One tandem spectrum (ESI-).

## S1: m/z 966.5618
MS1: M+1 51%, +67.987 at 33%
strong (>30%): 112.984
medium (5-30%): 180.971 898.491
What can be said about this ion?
Best ion formula, uncertain: C49H86NNaO14P-. This ion alone may not settle the call. Confidence 0.64. Observed at 10.5 min. Energy setting: 25.
Peaks:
- 112.984: C2H2NaO4-

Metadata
Species: Mus musculus
MS platform: Thermo Q Exactive Plus Orbitrap
Genotype: LBP overexpression knock-in (LBP KI/KI)
Time: 16 weeks
Material: liver
Treatment: normal diet
Method: negative mode, reversed phase C18
Run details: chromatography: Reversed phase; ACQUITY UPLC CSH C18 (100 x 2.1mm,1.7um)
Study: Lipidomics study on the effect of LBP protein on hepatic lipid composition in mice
